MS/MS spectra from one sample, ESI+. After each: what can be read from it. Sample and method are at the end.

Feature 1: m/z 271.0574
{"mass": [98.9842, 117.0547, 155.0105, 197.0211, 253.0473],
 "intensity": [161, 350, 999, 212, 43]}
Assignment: Small ions: 117.0547 C5H9O3+. Eluted at 588 s.

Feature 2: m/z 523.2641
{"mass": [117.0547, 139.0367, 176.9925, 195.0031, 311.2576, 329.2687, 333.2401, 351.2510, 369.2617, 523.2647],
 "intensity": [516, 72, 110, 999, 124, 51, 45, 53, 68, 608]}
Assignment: Small ions: 117.0547 C5H9O3+. Eluted at 587 s.

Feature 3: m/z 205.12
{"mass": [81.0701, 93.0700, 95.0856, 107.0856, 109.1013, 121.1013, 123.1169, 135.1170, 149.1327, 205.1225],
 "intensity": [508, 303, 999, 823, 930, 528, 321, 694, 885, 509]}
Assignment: Small ions: 149.1327 C11H17+, 135.1170 C10H15+, 123.1169 C9H15+, 121.1013 C9H13+, 109.1013 C8H13+, 107.0856 C8H11+, 95.0856 C7H11+, 93.0700 C7H9+, 81.0701 C6H9+. Eluted at 553 s.

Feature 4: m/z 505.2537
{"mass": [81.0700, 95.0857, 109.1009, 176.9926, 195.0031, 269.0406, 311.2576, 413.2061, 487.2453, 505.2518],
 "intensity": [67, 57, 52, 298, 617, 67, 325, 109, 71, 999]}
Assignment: Small ions: 109.1009 C8H13+, 95.0857 C7H11+, 81.0700 C6H9+. Eluted at 608 s.

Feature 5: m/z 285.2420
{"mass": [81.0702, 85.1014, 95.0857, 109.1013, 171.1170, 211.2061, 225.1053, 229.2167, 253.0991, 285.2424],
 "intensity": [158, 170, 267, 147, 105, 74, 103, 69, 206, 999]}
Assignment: Small ions: 109.1013 C8H13+, 95.0857 C7H11+, 85.1014 C6H13+, 81.0702 C6H9+. Eluted at 576 s.

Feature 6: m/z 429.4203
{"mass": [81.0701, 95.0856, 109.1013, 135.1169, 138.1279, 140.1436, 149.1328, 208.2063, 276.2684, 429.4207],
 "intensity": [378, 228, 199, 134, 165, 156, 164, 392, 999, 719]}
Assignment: Small ions: 149.1328 C11H17+, 140.1436 C9H18N+, 138.1279 C9H16N+, 135.1169 C10H15+, 109.1013 C8H13+, 95.0856 C7H11+, 81.0701 C6H9+. Eluted at 591 s.

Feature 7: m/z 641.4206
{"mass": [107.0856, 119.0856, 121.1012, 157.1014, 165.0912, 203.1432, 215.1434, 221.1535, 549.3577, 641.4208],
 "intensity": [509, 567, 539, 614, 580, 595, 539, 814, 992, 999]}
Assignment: Small ions: 121.1012 C9H13+, 119.0856 C9H11+, 107.0856 C8H11+. Eluted at 620 s.

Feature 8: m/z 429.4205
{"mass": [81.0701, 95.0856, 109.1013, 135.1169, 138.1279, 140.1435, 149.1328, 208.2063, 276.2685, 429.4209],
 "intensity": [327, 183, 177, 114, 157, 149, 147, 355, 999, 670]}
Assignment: Small ions: 149.1328 C11H17+, 140.1435 C9H18N+, 138.1279 C9H16N+, 135.1169 C10H15+, 109.1013 C8H13+, 95.0856 C7H11+, 81.0701 C6H9+. Eluted at 575 s.

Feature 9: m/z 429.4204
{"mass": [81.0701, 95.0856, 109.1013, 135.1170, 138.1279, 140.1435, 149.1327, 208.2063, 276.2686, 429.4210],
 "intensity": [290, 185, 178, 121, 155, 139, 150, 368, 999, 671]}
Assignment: Small ions: 149.1327 C11H17+, 140.1435 C9H18N+, 138.1279 C9H16N+, 135.1170 C10H15+, 109.1013 C8H13+, 95.0856 C7H11+, 81.0701 C6H9+. Eluted at 557 s.

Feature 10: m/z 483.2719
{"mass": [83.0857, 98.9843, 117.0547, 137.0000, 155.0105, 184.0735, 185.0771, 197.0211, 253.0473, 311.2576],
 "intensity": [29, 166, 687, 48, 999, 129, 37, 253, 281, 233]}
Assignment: Small ions: 117.0547 C5H9O3+. Eluted at 587 s.

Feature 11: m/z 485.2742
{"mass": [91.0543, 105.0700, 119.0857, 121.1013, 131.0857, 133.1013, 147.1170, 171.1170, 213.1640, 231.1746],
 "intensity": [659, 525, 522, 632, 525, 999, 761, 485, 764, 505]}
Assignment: Small ions: 171.1170 C13H15+, 147.1170 C11H15+, 131.0857 C10H11+, 121.1013 C9H13+, 119.0857 C9H11+, 105.0700 C8H9+, 91.0543 C7H7+. Possible markers: 91.0543 (benzyl or tropylium). Eluted at 549 s.

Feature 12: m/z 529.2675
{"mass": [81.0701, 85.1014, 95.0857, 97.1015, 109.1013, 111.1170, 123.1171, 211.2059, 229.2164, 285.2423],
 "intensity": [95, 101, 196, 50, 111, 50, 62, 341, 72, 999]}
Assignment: Small ions: 123.1171 C9H15+, 111.1170 C8H15+, 109.1013 C8H13+, 95.0857 C7H11+, 85.1014 C6H13+, 81.0701 C6H9+. Eluted at 577 s.

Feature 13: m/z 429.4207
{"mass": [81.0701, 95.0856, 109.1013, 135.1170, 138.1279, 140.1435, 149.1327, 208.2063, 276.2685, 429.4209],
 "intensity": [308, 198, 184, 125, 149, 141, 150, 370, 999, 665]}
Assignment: Small ions: 149.1327 C11H17+, 140.1435 C9H18N+, 138.1279 C9H16N+, 135.1170 C10H15+, 109.1013 C8H13+, 95.0856 C7H11+, 81.0701 C6H9+. Eluted at 563 s.

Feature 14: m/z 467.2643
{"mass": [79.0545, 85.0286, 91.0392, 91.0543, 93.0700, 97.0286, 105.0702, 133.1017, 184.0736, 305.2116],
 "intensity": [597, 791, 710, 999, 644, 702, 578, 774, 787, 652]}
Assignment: Small ions: 105.0702 C8H9+, 97.0286 C5H5O2+, 93.0700 C7H9+, 91.0543 C7H7+, 91.0392 C3H7O3+, 85.0286 C4H5O2+, 79.0545 C6H7+. Possible markers: 91.0543 (benzyl or tropylium). Eluted at 555 s.

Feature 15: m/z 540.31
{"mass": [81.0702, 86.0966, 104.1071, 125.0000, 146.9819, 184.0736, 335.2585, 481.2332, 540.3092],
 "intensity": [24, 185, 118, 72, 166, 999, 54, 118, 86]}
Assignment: Small ions: 104.1071 C5H14NO+, 86.0966 C5H12N+. Eluted at 581 s.

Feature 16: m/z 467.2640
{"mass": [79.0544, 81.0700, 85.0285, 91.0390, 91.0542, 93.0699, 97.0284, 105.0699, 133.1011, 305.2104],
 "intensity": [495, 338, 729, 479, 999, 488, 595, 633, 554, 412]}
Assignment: Small ions: 105.0699 C8H9+, 97.0284 C5H5O2+, 93.0699 C7H9+, 91.0542 C7H7+, 91.0390 C3H7O3+, 85.0285 C4H5O2+, 81.0700 C6H9+, 79.0544 C6H7+. Possible markers: 91.0542 (benzyl or tropylium). Eluted at 548 s.

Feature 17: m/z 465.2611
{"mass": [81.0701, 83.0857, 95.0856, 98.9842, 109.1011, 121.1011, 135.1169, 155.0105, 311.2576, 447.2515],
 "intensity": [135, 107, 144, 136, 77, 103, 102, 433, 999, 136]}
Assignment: Small ions: 135.1169 C10H15+, 121.1011 C9H13+, 109.1011 C8H13+, 95.0856 C7H11+, 83.0857 C6H11+, 81.0701 C6H9+. Eluted at 608 s.

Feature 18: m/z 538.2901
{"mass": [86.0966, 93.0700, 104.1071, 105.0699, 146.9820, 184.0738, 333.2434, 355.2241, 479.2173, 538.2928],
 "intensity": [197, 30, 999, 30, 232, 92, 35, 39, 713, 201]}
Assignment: Small ions: 104.1071 C5H14NO+, 86.0966 C5H12N+. Possible markers: 104.1071 (choline). Eluted at 572 s.

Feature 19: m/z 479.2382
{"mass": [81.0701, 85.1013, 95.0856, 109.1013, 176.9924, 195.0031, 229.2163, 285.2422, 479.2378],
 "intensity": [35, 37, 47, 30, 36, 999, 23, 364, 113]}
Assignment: No confident match or formula. Eluted at 583 s.

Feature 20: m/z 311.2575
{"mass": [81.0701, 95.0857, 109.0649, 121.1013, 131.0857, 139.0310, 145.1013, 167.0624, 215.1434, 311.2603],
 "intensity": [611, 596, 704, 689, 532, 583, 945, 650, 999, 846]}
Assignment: Small ions: 121.1013 C9H13+, 109.0649 C7H9O+, 95.0857 C7H11+, 81.0701 C6H9+. Eluted at 614 s.

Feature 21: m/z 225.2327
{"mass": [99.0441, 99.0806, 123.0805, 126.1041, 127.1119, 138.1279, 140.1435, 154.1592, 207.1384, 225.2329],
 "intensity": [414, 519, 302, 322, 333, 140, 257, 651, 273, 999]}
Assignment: Small ions: 154.1592 C10H20N+, 140.1435 C9H18N+, 138.1279 C9H16N+. Eluted at 543 s.

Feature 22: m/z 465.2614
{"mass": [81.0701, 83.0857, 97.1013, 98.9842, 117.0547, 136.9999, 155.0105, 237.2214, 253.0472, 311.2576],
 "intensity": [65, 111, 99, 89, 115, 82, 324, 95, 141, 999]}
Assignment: Small ions: 117.0547 C5H9O3+, 97.1013 C7H13+, 83.0857 C6H11+, 81.0701 C6H9+. Eluted at 588 s.

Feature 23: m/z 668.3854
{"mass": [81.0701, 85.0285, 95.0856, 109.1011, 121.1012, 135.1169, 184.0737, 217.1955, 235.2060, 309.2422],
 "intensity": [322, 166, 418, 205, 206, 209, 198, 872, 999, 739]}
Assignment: Small ions: 135.1169 C10H15+, 121.1012 C9H13+, 109.1011 C8H13+, 95.0856 C7H11+, 85.0285 C4H5O2+, 81.0701 C6H9+. Eluted at 559 s.

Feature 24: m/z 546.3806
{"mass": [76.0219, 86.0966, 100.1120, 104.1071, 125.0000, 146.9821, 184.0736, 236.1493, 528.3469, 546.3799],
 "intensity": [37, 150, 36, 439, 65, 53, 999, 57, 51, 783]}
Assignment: Small ions: 104.1071 C5H14NO+, 86.0966 C5H12N+. Possible markers: 104.1071 (choline). Eluted at 616 s.

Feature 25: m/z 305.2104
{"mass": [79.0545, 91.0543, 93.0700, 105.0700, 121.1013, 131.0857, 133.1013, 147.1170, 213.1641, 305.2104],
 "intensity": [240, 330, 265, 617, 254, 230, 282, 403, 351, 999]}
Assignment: Small ions: 147.1170 C11H15+, 131.0857 C10H11+, 121.1013 C9H13+, 105.0700 C8H9+, 93.0700 C7H9+, 91.0543 C7H7+, 79.0545 C6H7+. Possible markers: 91.0543 (benzyl or tropylium). Eluted at 558 s.

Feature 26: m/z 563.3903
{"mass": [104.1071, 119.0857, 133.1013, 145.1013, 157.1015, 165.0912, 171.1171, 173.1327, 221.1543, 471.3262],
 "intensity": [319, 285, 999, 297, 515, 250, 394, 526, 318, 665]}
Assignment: Small ions: 173.1327 C13H17+, 171.1171 C13H15+, 119.0857 C9H11+, 104.1071 C5H14NO+. Possible markers: 104.1071 (choline). Eluted at 614 s.

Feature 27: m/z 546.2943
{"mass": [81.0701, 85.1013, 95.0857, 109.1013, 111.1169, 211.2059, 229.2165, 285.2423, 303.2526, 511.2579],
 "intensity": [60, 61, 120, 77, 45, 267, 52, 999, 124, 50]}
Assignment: Small ions: 109.1013 C8H13+, 95.0857 C7H11+, 85.1013 C6H13+, 81.0701 C6H9+. Eluted at 577 s.

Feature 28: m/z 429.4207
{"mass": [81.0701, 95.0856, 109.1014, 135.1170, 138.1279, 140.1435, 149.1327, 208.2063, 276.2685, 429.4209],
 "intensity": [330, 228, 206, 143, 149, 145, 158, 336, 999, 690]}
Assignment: Small ions: 149.1327 C11H17+, 140.1435 C9H18N+, 138.1279 C9H16N+, 135.1170 C10H15+, 109.1014 C8H13+, 95.0856 C7H11+, 81.0701 C6H9+. Eluted at 545 s.

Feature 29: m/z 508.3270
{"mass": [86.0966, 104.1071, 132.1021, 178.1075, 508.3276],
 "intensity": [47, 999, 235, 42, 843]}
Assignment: Small ions: 132.1021 C6H14NO2+, 104.1071 C5H14NO+. Possible markers: 104.1071 (choline). Eluted at 570 s.

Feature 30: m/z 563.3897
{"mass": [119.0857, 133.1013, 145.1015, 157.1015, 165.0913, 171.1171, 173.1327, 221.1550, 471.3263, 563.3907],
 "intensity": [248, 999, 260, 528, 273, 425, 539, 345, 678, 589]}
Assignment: Small ions: 173.1327 C13H17+, 171.1171 C13H15+, 119.0857 C9H11+. Eluted at 621 s.

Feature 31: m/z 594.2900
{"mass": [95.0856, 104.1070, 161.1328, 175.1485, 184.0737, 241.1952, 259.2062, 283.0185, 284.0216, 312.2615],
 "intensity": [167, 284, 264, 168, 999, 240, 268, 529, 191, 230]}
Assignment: Small ions: 161.1328 C12H17+, 104.1070 C5H14NO+, 95.0856 C7H11+. Possible markers: 104.1070 (choline). Eluted at 574 s.

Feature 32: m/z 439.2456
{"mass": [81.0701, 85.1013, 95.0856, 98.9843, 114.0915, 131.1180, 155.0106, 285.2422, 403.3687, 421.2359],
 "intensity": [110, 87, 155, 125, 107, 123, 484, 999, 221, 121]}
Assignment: Small ions: 131.1180 C6H15N2O+, 114.0915 C6H12NO+, 95.0856 C7H11+, 85.1013 C6H13+, 81.0701 C6H9+. Eluted at 583 s.

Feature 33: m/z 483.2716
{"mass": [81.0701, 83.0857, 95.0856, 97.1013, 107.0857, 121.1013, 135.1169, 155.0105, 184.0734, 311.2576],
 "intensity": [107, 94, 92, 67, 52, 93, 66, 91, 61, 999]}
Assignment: Small ions: 135.1169 C10H15+, 121.1013 C9H13+, 107.0857 C8H11+, 97.1013 C7H13+, 95.0856 C7H11+, 83.0857 C6H11+, 81.0701 C6H9+. Eluted at 599 s.

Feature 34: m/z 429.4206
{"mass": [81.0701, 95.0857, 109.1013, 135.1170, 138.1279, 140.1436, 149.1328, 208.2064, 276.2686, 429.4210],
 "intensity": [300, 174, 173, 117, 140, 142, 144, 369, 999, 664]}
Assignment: Small ions: 149.1328 C11H17+, 140.1436 C9H18N+, 138.1279 C9H16N+, 135.1170 C10H15+, 109.1013 C8H13+, 95.0857 C7H11+, 81.0701 C6H9+. Eluted at 569 s.

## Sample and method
Source given for the study: environmental samples
Acquired on: Q Exactive
Extract: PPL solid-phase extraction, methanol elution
Material: seawater dissolved organic matter
Method: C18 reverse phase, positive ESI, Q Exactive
Latitude and longitude as deposited: 34.85 N, 121.45 W
Title: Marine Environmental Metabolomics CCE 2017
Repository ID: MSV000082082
